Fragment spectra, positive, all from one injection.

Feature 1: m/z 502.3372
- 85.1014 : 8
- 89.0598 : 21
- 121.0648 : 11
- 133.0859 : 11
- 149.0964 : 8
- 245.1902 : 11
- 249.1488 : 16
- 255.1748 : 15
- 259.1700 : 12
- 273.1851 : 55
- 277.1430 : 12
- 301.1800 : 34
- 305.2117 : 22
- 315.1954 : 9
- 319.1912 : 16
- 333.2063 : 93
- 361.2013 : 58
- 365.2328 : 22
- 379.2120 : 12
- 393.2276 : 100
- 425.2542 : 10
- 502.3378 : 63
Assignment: Composition C26H48NO8+; not identified further. A better scan would help confirm this. Much of the strong signal is not assigned to this ion. tR 10.6 min.

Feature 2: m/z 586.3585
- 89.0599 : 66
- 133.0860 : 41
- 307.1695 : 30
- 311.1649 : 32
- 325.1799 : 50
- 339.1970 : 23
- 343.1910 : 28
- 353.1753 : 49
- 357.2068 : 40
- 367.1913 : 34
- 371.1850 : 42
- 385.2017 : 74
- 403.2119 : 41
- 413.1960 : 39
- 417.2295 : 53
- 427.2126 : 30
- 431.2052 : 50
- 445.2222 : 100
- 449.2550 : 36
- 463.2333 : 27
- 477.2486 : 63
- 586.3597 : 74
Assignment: Best ion formula, uncertain: C30H52NO10+. A better scan would help confirm this. Much of the strong signal is not assigned to this ion. tR 10.7 min.

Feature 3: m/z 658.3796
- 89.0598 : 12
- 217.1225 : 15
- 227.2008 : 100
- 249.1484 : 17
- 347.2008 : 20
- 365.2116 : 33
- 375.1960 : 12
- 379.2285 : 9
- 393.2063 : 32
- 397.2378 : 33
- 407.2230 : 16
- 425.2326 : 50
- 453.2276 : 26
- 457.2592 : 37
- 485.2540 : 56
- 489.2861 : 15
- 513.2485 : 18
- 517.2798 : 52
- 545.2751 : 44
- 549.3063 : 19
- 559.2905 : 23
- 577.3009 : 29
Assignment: Low-mass fragments fit 89.0598 C4H9O2+. tR 10.7 min.

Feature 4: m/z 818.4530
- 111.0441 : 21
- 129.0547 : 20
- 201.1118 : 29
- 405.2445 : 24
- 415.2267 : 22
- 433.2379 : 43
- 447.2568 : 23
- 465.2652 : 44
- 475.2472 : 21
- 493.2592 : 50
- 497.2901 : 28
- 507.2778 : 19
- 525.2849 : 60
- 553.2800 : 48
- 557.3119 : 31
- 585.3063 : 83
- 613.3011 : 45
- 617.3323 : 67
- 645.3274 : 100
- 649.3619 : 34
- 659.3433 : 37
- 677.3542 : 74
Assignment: Best ion formula, uncertain: C40H68NO16+. A better scan would help confirm this. tR 10.7 min.

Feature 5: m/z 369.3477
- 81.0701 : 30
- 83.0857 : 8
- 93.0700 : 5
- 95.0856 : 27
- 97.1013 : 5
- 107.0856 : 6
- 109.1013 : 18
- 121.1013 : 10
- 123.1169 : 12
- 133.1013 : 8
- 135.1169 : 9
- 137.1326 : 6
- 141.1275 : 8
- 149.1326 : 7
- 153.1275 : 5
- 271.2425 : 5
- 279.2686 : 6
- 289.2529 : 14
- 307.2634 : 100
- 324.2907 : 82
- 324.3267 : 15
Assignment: Losses from the precursor: CH3NO to 324.3267, C2H7N to 324.2907. Low-mass fragments fit 109.1013 C8H13+, 95.0856 C7H11+, 81.0701 C6H9+. Candidate ion formulas, none certain: C22H45N2O2+ (79% of fragment height). tR 10.7 min.

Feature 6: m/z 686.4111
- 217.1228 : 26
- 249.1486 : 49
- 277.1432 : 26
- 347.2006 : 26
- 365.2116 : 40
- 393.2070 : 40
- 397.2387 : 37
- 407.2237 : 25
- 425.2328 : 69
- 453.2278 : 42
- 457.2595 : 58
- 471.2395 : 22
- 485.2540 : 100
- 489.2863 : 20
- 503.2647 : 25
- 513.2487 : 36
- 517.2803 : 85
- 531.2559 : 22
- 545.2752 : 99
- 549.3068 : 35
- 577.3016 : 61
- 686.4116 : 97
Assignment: Unassigned. tR 10.7 min.

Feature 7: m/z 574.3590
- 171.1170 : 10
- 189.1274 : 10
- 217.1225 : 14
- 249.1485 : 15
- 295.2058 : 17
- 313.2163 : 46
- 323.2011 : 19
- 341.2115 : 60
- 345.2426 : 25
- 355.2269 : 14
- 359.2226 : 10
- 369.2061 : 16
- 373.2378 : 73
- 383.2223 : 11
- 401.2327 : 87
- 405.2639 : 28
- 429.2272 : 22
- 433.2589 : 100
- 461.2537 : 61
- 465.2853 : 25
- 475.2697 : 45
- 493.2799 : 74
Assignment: Low-mass fragments fit 171.1170 C13H15+. tR 10.8 min.

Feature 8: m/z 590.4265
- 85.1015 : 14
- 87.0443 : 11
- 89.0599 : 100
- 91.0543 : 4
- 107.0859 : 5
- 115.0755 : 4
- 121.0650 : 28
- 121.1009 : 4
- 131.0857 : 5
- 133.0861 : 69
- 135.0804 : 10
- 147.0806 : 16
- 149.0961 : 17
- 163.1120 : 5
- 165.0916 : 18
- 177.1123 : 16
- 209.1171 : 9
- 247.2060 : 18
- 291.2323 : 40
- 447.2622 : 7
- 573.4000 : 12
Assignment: Losses from the precursor: NH3 to 573.4000. Tentatively CCCCCCCCCc1ccc(OCCOCCOCCOCCOCCOCCOCCOCCO)cc1 or a related isomer (C31H56O9, [M+NH4]+). Class: Phenol ethers. Estimated probability 0.52. tR 10.8 min.
Possible structures for C31H56O9 [M+NH4]+ (probability): CCCCCCCCCc1ccc(OCCOCCOCCOCCOCCOCCOCCOCCO)cc1 (0.30); CCCCCCC(C)(C)c1ccc(OCCOCCOCCOCCOCCOCCOCCOCCO)cc1 (0.20); not listed (0.50)

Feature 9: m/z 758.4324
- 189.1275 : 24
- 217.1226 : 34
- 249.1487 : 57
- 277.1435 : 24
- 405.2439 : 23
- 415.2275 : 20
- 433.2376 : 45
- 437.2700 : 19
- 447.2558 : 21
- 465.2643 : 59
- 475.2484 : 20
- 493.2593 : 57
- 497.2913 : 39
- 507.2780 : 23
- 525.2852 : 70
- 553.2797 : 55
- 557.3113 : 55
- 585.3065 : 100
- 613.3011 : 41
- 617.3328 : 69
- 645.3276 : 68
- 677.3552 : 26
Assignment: No annotation. tR 10.8 min.

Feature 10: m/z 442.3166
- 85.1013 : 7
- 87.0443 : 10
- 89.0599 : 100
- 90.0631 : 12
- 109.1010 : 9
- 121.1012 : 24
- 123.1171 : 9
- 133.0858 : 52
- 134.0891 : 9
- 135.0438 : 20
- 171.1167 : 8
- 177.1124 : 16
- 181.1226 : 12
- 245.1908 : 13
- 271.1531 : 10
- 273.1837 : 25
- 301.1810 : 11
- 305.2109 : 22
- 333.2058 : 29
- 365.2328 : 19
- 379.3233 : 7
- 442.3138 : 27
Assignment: C24H44NO6+; most likely C24H40O6 as [M+NH4]+. No structure assigned. Estimated probability 0.77. tR 10.8 min.

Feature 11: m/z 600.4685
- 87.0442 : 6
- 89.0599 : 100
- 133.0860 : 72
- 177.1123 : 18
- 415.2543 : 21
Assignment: Peaks explained: 133.0860 C6H13O3+, 89.0599 C4H9O2+. [M+NH4]+ of C30H62O10; probably Polidocanol, CCCCCCCCCCCCOCCOCCOCCOCCOCCOCCOCCOCCOCCO or a near isomer. Class: Organooxygen compounds. Estimated probability 0.86. tR 10.9 min.
Possible structures for C30H62O10 [M+NH4]+ (probability): Polidocanol, CCCCCCCCCCCCOCCOCCOCCOCCOCCOCCOCCOCCOCCO (0.86); not listed (0.14)

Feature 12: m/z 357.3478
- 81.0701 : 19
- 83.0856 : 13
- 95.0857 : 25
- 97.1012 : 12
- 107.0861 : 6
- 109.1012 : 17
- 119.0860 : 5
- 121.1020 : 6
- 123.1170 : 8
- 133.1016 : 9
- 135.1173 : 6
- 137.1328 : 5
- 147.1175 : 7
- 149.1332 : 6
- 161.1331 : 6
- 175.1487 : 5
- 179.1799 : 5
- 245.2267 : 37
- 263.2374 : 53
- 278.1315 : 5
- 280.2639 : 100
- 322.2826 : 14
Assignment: Low-mass fragments fit 109.1012 C8H13+, 95.0857 C7H11+, 81.0701 C6H9+. Candidate ion formulas, none certain: C21H45N2O2+ (61% of fragment height). tR 10.9 min.

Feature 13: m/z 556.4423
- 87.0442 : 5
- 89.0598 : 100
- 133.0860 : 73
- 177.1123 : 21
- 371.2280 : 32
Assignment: Fragments: 371.2280 C16H35O9+, 177.1123 C8H17O4+, 133.0860 C6H13O3+, 89.0598 C4H9O2+. [M+NH4]+ of C28H58O9; probably Octaethylene glycol monododecyl ether, CCCCCCCCCCCCOCCOCCOCCOCCOCCOCCOCCOCCO or a near isomer. Class: Organooxygen compounds. Estimated probability 0.75. tR 10.9 min.
Possible structures for C28H58O9 [M+NH4]+ (probability): Octaethylene glycol monododecyl ether, CCCCCCCCCCCCOCCOCCOCCOCCOCCOCCOCCOCCO (0.75); not listed (0.25)

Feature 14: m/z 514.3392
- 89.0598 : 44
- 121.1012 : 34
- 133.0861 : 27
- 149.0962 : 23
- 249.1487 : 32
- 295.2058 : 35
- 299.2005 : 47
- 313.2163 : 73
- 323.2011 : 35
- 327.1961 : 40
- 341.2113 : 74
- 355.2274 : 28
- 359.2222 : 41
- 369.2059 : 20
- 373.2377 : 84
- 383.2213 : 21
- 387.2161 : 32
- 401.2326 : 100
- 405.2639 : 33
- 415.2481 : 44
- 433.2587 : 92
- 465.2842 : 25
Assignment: Low-mass fragments fit 133.0861 C6H13O3+, 121.1012 C9H13+, 89.0598 C4H9O2+. tR 10.9 min.

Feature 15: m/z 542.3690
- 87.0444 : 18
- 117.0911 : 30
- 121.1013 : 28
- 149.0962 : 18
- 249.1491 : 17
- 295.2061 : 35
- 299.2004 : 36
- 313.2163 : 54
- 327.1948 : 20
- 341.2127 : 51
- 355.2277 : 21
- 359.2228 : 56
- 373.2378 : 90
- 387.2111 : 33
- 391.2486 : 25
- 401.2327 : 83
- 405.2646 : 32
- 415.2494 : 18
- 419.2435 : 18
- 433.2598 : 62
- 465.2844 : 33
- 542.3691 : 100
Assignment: Best ion formula, uncertain: C29H52NO8+. A better scan would help confirm this. Much of the strong signal is not assigned to this ion. tR 10.9 min.

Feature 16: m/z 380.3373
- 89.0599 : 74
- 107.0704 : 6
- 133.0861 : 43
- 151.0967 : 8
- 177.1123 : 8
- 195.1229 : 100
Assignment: Tentatively 3,6,9,12-Tetraoxatetracosan-1-ol, CCCCCCCCCCCCOCCOCCOCCOCCO or a related isomer (C20H42O5, [M+NH4]+). Class: Organooxygen compounds. Estimated probability 0.69. tR 10.9 min.
Possible structures for C20H42O5 [M+NH4]+ (probability): 3,6,9,12-Tetraoxatetracosan-1-ol, CCCCCCCCCCCCOCCOCCOCCOCCO (0.69); 2-[2-[2-(2-dodecan-2-yloxyethoxy)ethoxy]ethoxy]ethanol, CCCCCCCCCCC(C)OCCOCCOCCOCCO (0.09); 2-[2-[2-(2-dodecan-3-yloxyethoxy)ethoxy]ethoxy]ethanol, CCCCCCCCCC(CC)OCCOCCOCCOCCO (0.06); not listed (0.16)

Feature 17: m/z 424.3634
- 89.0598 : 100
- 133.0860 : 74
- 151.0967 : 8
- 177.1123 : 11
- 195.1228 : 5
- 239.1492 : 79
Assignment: [M+NH4]+ of C22H46O6; probably Laureth-5, CCCCCCCCCCCCOCCOCCOCCOCCOCCO or a near isomer. Class: Organooxygen compounds. Estimated probability 0.80. tR 10.9 min.
Possible structures for C22H46O6 [M+NH4]+ (probability): Laureth-5, CCCCCCCCCCCCOCCOCCOCCOCCOCCO (0.80); not listed (0.20)

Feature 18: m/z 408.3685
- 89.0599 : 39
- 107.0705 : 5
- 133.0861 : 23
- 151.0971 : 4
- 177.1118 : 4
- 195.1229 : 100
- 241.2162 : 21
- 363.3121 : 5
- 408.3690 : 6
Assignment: C22H50NO5+; most likely C22H46O5 as [M+NH4]+. No structure assigned. Class: Organooxygen compounds. Estimated probability 0.83. tR 10.9 min.
Possible structures for C22H46O5 [M+NH4]+ (probability): 2-[2-[2-(2-tetradecoxyethoxy)ethoxy]ethoxy]ethanol, CCCCCCCCCCCCCCOCCOCCOCCOCCO (0.30); CCCCCCCCCCCCC(C)OCCOCCOCCOCCO (in silico) (0.03); not listed (0.67)

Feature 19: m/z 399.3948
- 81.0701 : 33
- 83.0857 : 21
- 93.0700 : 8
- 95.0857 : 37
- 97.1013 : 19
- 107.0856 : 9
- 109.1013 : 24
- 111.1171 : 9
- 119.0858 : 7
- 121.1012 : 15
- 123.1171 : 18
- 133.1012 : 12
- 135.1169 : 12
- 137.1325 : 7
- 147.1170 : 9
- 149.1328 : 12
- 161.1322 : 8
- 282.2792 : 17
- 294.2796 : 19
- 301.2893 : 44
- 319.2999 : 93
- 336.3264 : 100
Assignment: Low-mass fragments fit 109.1013 C8H13+, 95.0857 C7H11+, 81.0701 C6H9+. Candidate ion formulas, none certain: C24H51N2O2+ (78% of fragment height). tR 11.0 min.

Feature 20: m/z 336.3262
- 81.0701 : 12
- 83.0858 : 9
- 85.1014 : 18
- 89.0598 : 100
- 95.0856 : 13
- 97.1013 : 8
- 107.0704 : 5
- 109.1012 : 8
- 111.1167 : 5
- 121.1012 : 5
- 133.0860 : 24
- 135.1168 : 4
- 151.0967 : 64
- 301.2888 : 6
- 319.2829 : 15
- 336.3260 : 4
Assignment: Best ion formula, uncertain: C22H42NO+. A better scan would help confirm this. Much of the strong signal is not assigned to this ion. tR 11.0 min.

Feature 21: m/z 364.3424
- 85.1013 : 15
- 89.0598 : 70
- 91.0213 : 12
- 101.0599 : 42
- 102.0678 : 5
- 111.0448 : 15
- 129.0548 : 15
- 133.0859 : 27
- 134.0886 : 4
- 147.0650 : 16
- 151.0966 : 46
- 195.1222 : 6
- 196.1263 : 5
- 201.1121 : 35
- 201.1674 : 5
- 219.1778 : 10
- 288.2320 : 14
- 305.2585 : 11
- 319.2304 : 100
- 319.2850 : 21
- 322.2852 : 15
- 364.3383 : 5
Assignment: Losses from the precursor: C2H7N to 319.2850. Best ion formula, uncertain: C20H46NO4+. A better scan would help confirm this. tR 11.0 min.

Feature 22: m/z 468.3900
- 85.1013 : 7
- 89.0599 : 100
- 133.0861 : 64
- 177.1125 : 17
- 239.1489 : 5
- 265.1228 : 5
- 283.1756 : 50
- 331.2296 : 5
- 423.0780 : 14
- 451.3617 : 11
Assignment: C24H54NO7+; most likely C24H50O7 as [M+NH4]+. No structure assigned. Class: Organooxygen compounds. Estimated probability 0.82. tR 11.0 min.
Possible structures for C24H50O7 [M+NH4]+ (probability): Hexaethylene glycol monododecyl ether, CCCCCCCCCCCCOCCOCCOCCOCCOCCOCCO (0.38); CCCCCCCCCCC(C)OCCOCCOCCOCCOCCOCCO (in silico) (0.05); not listed (0.57)

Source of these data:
Source given for the study: environmental samples
MS platform: Q Exactive
Study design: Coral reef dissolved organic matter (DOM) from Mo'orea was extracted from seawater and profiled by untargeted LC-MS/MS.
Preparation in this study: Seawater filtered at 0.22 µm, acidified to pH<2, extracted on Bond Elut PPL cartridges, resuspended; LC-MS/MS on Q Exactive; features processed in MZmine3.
Setting: coral reef, Mo'orea
Material: seawater DOM (PPL extract)
Method: Q Exactive LC-MS/MS, PPL extract
Project: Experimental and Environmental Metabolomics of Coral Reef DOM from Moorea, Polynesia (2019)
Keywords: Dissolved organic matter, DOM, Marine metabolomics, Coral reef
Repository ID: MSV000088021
